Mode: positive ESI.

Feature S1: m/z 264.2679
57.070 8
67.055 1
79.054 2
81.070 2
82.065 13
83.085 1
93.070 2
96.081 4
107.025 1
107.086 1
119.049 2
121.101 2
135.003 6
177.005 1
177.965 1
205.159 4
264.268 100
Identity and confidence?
Tentative composition C18H34N+. Retention 5.6 min.
Fragment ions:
  m/z 57.070 C4H9+
  m/z 67.055 C5H7+
  m/z 79.054 C6H7+
  m/z 81.070 C6H9+
  m/z 82.065 C5H8N+
  m/z 83.085 C6H11+
  m/z 93.070 C7H9+
  m/z 96.081 C6H10N+
  m/z 107.086 C8H11+
  m/z 121.101 C9H13+
  m/z 264.268 precursor

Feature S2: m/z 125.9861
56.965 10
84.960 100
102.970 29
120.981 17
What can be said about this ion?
Reads as calcium adduct ion (CaC3H4NO2+). Retention 5.6 min.

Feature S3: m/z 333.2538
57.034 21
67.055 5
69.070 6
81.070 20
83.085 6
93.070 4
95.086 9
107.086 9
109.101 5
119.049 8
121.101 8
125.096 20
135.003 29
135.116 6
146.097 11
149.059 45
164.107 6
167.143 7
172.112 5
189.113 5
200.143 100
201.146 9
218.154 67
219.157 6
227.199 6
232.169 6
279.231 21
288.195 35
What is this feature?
Tentative composition C20H33N2O2+. Retention 5.6 min.
Fragment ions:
  m/z 57.034 C3H5O+
  m/z 67.055 C5H7+
  m/z 69.070 C5H9+
  m/z 81.070 C6H9+
  m/z 83.085 C6H11+
  m/z 93.070 C7H9+
  m/z 95.086 C7H11+
  m/z 107.086 C8H11+
  m/z 109.101 C8H13+
  m/z 119.049 C8H7O+
  m/z 121.101 C9H13+
  m/z 125.096 C8H13O+
  m/z 135.116 C10H15+
  m/z 146.097 C10H12N+
  m/z 149.059 C9H9O2+
  m/z 164.107 C10H14NO+
  m/z 167.143 C11H19O+
  m/z 172.112 C12H14N+
  m/z 200.143 C14H18N+
  m/z 218.154 C14H20NO+
  m/z 232.169 C15H22NO+
  m/z 279.231 C18H31O2+
  m/z 288.195 C18H26NO2+

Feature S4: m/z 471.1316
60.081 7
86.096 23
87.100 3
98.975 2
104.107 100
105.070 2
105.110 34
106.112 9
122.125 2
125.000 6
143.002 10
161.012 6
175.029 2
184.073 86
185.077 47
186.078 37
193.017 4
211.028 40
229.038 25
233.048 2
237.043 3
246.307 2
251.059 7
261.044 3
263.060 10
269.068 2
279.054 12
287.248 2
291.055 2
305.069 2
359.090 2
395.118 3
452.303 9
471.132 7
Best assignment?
By mass alone: 104.107 C5H14NO+, 86.096 C5H12N+, 60.081 C3H10N+. Often a marker: 104.107 (choline); isomers are possible. Retention 5.6 min.

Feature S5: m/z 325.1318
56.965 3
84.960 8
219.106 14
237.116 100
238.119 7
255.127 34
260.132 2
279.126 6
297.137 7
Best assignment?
Reads as calcium adduct ion (CaC15H25O5+). Retention 5.7 min.

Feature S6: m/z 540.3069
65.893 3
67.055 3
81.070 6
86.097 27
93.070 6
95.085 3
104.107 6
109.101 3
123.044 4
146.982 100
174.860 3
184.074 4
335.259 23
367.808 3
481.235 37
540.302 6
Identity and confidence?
A weak lead: LPC 18:3, C26H48NO7P, [M+Na]+. Retention 5.7 min.
Fragment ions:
  m/z 81.070 C6H9+
  m/z 86.097 C5H12N+
  m/z 93.070 C7H9+
  m/z 104.107 C5H14NO+
  m/z 123.044 C7H7O2+
  m/z 146.982 C2H5NaO4P+
  m/z 335.259 C21H35O3+
  m/z 540.302 precursor

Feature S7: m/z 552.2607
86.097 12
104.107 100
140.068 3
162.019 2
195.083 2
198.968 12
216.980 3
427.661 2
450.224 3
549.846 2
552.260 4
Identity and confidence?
By mass alone: 104.107 C5H14NO+, 86.097 C5H12N+. Often a marker: 104.107 (choline); isomers are possible. Formula candidates: C26H43NNaO8S+ 0.18. Retention 5.7 min.

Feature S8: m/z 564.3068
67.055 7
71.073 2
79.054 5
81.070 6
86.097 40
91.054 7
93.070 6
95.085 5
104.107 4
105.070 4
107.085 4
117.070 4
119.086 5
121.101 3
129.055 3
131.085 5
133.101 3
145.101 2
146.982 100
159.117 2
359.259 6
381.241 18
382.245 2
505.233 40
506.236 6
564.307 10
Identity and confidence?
Likely the lipid LPC 20:5 (C28H48NO7P, [M+Na]+). Retention 5.7 min.
Fragment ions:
  m/z 67.055 C5H7+
  m/z 79.054 C6H7+
  m/z 81.070 C6H9+
  m/z 86.097 C5H12N+
  m/z 91.054 C7H7+
  m/z 93.070 C7H9+
  m/z 95.085 C7H11+
  m/z 105.070 C8H9+
  m/z 119.086 C9H11+
  m/z 131.085 C10H11+
  m/z 146.982 C2H5NaO4P+
  m/z 359.259 C23H35O3+
  m/z 505.233 C25H39NaO7P+
  m/z 564.307 precursor

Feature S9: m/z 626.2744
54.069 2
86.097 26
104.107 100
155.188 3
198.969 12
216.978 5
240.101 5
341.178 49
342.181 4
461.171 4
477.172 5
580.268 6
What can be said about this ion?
By mass alone: 104.107 C5H14NO+, 86.097 C5H12N+. Often a marker: 104.107 (choline), 86.097 (leucine or isoleucine immonium); isomers are possible. Retention 5.7 min.

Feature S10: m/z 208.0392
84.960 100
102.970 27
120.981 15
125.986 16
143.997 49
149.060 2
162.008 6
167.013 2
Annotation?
Reads as calcium adduct ion (CaC7H10N3O2+). Retention 5.7 min.

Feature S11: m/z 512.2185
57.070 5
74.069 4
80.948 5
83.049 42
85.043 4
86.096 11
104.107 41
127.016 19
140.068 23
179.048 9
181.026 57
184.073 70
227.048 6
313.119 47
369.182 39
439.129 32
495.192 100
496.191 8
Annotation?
Mass differences fit NH3 to 495.192. By mass alone: 104.107 C5H14NO+, 86.096 C5H12N+, 83.049 C5H7O+, 57.070 C4H9+. Often a marker: 104.107 (choline); isomers are possible. Formula candidates: C25H35N3NaO5S+ 0.26. Retention 5.7 min.

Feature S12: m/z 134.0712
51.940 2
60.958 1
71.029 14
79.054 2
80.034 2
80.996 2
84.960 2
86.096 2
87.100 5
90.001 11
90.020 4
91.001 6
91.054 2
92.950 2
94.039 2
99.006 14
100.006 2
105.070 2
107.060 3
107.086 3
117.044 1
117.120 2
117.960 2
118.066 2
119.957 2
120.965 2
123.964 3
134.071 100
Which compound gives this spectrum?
The ion is C7H8N3+. This scan alone may not settle the call. Retention 5.8 min.

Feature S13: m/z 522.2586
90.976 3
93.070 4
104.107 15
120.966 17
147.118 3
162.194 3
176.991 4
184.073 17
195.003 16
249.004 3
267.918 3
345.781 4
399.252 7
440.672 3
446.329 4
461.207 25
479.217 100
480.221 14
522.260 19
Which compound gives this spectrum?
A weak lead: LPE 20:5, C25H42NO7P, [M+Na]+. Retention 5.8 min.
Fragment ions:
  m/z 104.107 C5H14NO+
  m/z 195.003 C3H9NaO6P+
  m/z 461.207 C23H35NaO6P+
  m/z 479.217 C23H37NaO7P+
  m/z 522.260 precursor

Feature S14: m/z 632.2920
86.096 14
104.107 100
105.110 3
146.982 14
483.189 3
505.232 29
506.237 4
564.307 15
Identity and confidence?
By mass alone: 104.107 C5H14NO+, 86.096 C5H12N+. Often a marker: 104.107 (choline); isomers are possible. Retention 5.8 min.

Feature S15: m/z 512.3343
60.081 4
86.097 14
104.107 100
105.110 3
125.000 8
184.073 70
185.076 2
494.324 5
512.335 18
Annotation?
A weak lead: LPC 16:0;O, C24H50NO8P, [M+H]+. Retention 5.8 min.
Fragment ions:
  m/z 60.081 C3H10N+
  m/z 86.097 C5H12N+
  m/z 104.107 C5H14NO+
  m/z 125.000 C2H6O4P+
  m/z 184.073 C5H15NO4P+
  m/z 494.324 C24H49NO7P+
  m/z 512.335 precursor

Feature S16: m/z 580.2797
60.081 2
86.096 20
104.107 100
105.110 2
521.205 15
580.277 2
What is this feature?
A weak lead: LPC 20:5, C28H48NO7P, [M+K]+. Retention 5.8 min.
Fragment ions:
  m/z 86.096 C5H12N+
  m/z 104.107 C5H14NO+
  m/z 521.205 C25H39KO7P+
  m/z 580.277 precursor
